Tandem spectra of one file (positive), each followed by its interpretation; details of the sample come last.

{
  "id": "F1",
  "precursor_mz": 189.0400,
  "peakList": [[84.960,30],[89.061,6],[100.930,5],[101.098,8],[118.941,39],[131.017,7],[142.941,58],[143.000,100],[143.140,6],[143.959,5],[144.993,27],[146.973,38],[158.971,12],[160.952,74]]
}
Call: Reads as metal adduct ion. Confidence 0.62. RT 5.8 min.

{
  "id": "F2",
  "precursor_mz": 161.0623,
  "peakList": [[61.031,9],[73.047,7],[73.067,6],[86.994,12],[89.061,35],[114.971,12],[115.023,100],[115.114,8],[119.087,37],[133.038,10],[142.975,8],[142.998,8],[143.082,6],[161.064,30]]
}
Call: No annotation. RT 7.4 min.

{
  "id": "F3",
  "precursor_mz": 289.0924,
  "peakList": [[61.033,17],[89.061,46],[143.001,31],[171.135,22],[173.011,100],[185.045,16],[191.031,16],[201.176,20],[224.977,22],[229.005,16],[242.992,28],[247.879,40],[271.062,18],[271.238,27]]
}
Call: By mass alone: 89.061 C4H9O2+. Commonly read as 89.061 (polyethylene glycol unit), though other structures fit. RT 8.4 min.

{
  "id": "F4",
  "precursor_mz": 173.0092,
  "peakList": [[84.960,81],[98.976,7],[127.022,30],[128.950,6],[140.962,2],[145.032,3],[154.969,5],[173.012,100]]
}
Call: Reads as inorganic or metal-containing ion. Confidence 0.80. RT 9.0 min.

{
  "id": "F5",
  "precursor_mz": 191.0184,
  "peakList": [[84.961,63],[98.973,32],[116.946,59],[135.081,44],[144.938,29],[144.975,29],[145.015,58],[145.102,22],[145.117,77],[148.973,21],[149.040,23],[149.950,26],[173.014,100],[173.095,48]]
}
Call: Losses from the precursor: C3H6 to 148.973. RT 9.0 min.

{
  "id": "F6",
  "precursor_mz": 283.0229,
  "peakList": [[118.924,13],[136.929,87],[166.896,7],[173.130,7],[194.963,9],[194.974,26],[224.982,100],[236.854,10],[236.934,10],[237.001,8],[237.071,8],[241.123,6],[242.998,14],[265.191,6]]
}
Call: Reads as inorganic or metal-containing ion. Confidence 0.80. RT 9.0 min.

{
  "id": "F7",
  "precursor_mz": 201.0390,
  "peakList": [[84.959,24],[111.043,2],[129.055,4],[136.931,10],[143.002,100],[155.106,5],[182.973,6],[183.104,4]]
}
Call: Reads as metal adduct ion. Confidence 0.54. RT 9.0 min.

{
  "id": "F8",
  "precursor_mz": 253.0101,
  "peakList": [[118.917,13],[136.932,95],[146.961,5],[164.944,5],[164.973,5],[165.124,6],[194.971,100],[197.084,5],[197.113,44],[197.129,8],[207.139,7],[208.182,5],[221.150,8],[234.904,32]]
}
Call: Reads as inorganic or metal-containing ion. Confidence 0.80. RT 9.1 min.

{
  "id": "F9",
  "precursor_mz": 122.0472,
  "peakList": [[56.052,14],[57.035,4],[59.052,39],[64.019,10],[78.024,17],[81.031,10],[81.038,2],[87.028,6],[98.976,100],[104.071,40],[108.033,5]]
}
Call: By mass alone: 64.019 C4H2N+. RT 9.1 min.

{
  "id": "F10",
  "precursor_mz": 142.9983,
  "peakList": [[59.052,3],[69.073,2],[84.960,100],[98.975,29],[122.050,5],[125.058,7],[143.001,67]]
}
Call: Reads as inorganic or metal-containing ion. Confidence 0.80. RT 9.1 min.

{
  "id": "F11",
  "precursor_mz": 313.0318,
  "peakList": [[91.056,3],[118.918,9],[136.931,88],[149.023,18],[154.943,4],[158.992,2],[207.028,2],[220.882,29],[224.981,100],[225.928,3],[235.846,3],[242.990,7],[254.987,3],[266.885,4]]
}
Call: Reads as inorganic or metal-containing ion. Confidence 0.80. RT 9.1 min.

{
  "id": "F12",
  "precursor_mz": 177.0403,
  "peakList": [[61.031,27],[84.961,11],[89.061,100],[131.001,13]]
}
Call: By mass alone: 89.061 C4H9O2+. Commonly read as 89.061 (polyethylene glycol unit), though other structures fit. Candidate ion formulas, none certain: C6H9O6+ 0.14. RT 9.1 min.

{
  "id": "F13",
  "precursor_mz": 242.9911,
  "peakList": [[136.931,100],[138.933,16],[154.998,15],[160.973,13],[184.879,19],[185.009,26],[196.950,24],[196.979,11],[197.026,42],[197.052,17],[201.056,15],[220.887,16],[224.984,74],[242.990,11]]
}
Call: Losses from the precursor: C2H6O to 196.950. RT 9.1 min.

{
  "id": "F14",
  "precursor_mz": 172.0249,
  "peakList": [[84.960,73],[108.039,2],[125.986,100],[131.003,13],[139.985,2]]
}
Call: Reads as inorganic or metal-containing ion. Confidence 0.80. RT 9.3 min.

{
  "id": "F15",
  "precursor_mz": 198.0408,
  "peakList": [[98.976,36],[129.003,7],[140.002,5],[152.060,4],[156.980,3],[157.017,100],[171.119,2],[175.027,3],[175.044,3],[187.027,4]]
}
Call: Candidate ion formulas, none certain: C5H12NO5S+ 0.22. RT 9.3 min.

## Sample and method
Instrument: TripleTOF 5600
Study design: Aspergillus sydowii was grown at optimal (1 M) and saturated (5.13 M) NaCl to study the metabolome under hypersaline stress. Culture supernatants were compared with their matching salt media controls without the fungus.
Run type: blank
Method: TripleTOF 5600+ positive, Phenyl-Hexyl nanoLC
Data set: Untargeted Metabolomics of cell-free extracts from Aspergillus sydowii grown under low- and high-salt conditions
Tags: untargeted metabolomics, exometabolome, aspergillus
